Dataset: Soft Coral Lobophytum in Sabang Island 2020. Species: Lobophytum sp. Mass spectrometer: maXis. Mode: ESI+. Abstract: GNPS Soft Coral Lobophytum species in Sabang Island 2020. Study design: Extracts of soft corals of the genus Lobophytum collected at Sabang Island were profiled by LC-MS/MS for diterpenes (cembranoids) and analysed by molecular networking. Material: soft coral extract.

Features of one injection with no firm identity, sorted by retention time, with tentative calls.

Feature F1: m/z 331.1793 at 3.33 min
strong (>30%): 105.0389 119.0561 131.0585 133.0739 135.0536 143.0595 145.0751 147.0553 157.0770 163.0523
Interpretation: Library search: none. No confident formula.

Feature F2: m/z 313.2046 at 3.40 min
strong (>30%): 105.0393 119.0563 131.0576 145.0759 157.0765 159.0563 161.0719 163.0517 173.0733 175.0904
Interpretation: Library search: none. No confident formula.

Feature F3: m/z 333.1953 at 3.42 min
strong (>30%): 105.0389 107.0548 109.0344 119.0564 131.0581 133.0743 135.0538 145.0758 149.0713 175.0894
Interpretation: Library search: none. No confident formula. By mass alone: 145.0758 C9H9N2+.

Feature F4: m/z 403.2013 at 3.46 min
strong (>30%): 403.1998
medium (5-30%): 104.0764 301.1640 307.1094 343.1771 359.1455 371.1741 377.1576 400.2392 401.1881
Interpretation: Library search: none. No confident formula. Neutral losses: CH4O to 371.1741.

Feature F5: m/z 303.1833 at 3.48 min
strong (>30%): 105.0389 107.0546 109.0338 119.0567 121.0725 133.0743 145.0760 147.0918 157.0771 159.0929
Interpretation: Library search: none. No confident formula. By mass alone: 145.0760 C9H9N2+.

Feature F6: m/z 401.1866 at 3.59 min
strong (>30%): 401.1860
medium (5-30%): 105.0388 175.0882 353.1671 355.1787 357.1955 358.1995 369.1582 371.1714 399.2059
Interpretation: Best ion formula, uncertain: C25H25N2O3+.

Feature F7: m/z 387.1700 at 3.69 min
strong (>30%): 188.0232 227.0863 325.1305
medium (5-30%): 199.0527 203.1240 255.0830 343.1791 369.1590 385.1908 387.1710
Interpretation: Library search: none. No confident formula. Neutral losses: H2O to 369.1590, CO2 to 343.1791.

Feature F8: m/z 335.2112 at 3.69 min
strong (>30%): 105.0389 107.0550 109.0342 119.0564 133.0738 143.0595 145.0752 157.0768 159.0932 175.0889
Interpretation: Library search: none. No confident formula.

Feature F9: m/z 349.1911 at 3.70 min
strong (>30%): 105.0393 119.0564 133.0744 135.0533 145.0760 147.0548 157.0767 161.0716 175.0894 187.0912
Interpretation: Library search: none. No confident formula. By mass alone: 147.0548 C8H7N2O+, 145.0760 C9H9N2+.

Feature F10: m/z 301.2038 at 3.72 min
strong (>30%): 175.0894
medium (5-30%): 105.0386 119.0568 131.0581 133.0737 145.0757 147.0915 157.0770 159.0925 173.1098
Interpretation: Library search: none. No confident formula. By mass alone: 145.0757 C9H9N2+.

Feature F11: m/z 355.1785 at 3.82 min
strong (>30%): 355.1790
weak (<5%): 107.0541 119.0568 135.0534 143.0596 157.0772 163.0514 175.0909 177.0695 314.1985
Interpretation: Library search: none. Formula candidates: C17H28N2O4P+ (34% of fragment height).

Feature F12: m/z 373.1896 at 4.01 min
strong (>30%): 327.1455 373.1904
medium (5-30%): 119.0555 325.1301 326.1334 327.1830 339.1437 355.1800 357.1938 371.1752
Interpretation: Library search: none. No confident formula. Neutral losses: CH2O2 to 327.1830.

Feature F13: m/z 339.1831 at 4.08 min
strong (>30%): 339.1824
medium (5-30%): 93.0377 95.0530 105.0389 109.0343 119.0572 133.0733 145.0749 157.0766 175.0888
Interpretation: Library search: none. No confident formula.

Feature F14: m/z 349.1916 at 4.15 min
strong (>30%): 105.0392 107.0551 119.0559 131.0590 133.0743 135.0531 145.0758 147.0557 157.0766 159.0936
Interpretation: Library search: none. No confident formula. By mass alone: 145.0758 C9H9N2+.

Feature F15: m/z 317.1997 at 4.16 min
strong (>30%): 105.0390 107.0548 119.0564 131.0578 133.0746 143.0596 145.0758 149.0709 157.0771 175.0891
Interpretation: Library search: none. No confident formula. By mass alone: 145.0758 C9H9N2+.

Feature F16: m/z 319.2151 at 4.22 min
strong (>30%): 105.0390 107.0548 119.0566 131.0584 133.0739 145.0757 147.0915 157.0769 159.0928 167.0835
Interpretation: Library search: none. No confident formula. By mass alone: 145.0757 C9H9N2+.

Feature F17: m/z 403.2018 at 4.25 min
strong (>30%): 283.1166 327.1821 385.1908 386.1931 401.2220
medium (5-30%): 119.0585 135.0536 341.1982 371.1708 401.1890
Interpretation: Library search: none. No confident formula. Neutral losses: H2O to 385.1908.

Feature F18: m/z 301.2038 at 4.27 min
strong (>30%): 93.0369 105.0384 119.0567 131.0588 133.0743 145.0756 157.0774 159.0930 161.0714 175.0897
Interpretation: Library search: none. No confident formula. By mass alone: 145.0756 C9H9N2+.

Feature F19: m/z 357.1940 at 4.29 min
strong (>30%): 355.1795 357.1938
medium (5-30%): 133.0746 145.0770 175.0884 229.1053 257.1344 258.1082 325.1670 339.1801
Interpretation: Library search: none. No confident formula. Neutral losses: CH4O to 325.1670.

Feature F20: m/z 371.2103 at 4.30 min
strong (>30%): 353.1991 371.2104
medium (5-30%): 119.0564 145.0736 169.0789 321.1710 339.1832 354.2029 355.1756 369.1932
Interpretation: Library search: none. Formula candidates: C18H32N2O4P+ (53% of fragment height). Top candidate: [M+H]+ of C18H31N2O4P. Neutral losses: H2O to 353.1991, CH4O to 339.1832.

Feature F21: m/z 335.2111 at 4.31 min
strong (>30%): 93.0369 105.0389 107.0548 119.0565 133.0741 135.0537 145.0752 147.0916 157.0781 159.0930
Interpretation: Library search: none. No confident formula.

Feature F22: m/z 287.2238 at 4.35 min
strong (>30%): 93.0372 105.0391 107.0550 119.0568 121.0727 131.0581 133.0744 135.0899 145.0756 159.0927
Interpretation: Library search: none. No confident formula. By mass alone: 145.0756 C9H9N2+.

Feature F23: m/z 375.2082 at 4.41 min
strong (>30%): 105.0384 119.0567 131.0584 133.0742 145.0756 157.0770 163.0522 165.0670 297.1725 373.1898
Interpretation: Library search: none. No confident formula. By mass alone: 145.0756 C9H9N2+.

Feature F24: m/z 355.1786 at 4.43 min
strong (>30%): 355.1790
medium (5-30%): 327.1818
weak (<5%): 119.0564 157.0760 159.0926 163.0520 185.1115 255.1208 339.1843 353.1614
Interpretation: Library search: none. No confident formula. By mass alone: 157.0760 C10H9N2+.

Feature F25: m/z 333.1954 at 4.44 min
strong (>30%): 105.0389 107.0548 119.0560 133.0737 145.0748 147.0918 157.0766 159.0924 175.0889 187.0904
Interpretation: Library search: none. No confident formula.

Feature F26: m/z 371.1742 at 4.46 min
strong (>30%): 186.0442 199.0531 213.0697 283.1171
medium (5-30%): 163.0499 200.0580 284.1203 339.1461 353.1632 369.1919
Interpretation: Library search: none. No confident formula. Neutral losses: H2O to 353.1632, CH4O to 339.1461.

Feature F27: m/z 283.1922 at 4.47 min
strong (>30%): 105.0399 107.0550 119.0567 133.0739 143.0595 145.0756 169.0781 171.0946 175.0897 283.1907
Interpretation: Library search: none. No confident formula. By mass alone: 145.0756 C9H9N2+.

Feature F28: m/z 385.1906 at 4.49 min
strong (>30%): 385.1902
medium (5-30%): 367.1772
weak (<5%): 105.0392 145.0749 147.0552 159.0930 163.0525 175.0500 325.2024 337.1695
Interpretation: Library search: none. No confident formula.

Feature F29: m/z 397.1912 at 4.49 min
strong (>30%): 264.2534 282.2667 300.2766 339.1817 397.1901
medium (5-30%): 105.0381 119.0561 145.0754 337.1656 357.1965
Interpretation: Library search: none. No confident formula.

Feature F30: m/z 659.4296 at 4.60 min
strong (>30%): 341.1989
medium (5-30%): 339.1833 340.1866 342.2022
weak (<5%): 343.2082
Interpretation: Best ion formula, uncertain: C40H60NaO6+. This ion alone may not settle the call.

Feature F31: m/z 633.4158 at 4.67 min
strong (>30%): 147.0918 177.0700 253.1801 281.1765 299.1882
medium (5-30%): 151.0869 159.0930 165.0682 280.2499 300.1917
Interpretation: Best ion formula, uncertain: C40H57O6+. This ion alone may not settle the call.

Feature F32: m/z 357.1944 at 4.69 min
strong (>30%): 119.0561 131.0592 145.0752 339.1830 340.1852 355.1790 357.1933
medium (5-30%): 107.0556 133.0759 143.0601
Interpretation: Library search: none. No confident formula. Neutral losses: H2O to 339.1830. By mass alone: 143.0601 C9H7N2+.

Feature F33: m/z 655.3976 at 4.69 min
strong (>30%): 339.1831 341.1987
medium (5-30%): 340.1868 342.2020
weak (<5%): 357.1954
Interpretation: Best ion formula, uncertain: C40H56NaO6+.

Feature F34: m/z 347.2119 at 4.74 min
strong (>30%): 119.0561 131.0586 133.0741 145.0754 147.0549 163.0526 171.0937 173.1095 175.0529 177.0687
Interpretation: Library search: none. No confident formula. By mass alone: 147.0549 C8H7N2O+.
